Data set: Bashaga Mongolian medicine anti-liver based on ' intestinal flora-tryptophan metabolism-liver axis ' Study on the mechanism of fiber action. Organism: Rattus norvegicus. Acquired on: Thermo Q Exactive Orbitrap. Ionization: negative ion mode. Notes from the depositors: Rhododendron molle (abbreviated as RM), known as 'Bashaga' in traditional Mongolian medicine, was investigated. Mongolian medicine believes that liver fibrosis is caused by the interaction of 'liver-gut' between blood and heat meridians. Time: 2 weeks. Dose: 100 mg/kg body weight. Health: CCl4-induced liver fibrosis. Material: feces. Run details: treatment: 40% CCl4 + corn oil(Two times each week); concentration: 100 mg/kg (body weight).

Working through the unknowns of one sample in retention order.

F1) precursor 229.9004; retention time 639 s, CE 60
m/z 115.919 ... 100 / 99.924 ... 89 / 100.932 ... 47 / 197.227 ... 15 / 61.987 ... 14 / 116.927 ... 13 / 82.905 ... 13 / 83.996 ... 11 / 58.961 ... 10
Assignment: Reads as inorganic or metal-containing ion. (p = 0.80)

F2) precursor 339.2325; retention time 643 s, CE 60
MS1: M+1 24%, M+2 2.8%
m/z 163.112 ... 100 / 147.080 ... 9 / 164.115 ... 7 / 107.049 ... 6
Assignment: [M-H]- of C23H32O2; best candidate, uncertain: 2,2`-Methylenebis(6-tert-butyl-p-cresol), Cc1cc(Cc2cc(C)cc(C(C)(C)C)c2O)c(O)c(C(C)(C)C)c1.

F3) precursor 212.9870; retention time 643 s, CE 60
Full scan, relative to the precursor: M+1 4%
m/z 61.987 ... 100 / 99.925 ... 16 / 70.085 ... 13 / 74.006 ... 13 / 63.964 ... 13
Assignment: Reads as inorganic or metal-containing ion. (p = 0.65)

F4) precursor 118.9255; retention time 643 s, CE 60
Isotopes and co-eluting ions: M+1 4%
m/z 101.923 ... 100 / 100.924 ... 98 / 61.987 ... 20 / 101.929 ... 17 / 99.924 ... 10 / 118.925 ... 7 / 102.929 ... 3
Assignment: Reads as inorganic or metal-containing ion. (p = 0.80)

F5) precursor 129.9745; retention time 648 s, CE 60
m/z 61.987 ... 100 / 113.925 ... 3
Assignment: Reads as inorganic or metal-containing ion. (p = 0.80)

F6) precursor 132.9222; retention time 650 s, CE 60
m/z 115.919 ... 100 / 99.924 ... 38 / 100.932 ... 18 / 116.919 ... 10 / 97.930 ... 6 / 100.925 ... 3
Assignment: Reads as inorganic or metal-containing ion. (p = 0.80)

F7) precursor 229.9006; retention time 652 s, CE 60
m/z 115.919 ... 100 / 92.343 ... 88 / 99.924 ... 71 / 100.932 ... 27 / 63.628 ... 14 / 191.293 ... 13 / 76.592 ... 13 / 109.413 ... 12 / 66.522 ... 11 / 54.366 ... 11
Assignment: Reads as inorganic or metal-containing ion. (p = 0.80)

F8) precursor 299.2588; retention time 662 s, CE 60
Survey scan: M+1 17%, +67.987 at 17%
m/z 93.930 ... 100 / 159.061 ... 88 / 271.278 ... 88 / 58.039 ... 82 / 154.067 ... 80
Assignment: Tentative composition C18H35O3-. Much of the strong signal is not assigned to this ion.

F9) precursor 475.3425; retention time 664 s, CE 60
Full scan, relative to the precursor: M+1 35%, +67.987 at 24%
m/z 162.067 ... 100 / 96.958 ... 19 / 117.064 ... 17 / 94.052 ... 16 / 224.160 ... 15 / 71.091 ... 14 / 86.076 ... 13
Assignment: Tentative composition C29H47O5-.

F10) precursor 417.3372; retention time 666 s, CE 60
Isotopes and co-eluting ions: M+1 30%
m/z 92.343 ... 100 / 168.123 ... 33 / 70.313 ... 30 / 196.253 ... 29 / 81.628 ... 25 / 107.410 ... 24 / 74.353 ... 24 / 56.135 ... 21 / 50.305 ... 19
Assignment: Tentative composition C27H45O3-. A better scan would help confirm this. Much of the strong signal is not assigned to this ion.

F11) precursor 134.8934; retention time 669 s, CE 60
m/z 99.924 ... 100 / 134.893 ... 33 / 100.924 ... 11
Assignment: Reads as inorganic or metal-containing ion. A better scan would help confirm this. (p = 0.78)

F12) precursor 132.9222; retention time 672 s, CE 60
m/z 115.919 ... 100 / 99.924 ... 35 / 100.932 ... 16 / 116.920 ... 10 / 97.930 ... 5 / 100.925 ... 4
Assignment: Reads as inorganic or metal-containing ion. (p = 0.80)

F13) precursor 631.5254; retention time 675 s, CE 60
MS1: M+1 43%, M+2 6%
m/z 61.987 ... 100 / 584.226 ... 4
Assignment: Reads as inorganic or metal-containing ion. (p = 0.65)

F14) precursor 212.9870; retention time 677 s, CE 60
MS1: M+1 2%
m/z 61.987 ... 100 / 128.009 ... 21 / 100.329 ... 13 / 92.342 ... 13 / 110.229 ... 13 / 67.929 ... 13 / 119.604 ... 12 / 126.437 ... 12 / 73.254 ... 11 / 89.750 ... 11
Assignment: Reads as inorganic or metal-containing ion. A better scan would help confirm this. (p = 0.78)

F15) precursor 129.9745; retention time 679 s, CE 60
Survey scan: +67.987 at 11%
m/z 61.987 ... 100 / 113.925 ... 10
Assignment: Reads as inorganic or metal-containing ion. (p = 0.80)

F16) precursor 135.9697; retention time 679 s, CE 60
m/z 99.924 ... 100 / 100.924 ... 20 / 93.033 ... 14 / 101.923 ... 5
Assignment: Reads as inorganic or metal-containing ion. (p = 0.80) The spectrum may be mixed.

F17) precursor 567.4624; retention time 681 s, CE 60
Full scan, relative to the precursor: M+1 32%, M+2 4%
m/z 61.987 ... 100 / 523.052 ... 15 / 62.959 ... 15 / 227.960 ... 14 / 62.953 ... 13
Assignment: Tentative composition C34H63O6-. A better scan would help confirm this. Much of the strong signal is not assigned to this ion.

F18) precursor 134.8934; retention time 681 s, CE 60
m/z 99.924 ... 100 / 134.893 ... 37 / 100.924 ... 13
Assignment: Reads as inorganic or metal-containing ion. A better scan would help confirm this. (p = 0.78)

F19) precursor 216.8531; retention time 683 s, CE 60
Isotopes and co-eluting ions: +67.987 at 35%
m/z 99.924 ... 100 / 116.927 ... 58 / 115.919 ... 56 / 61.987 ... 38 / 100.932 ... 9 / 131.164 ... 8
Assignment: Reads as inorganic or metal-containing ion. (p = 0.80)
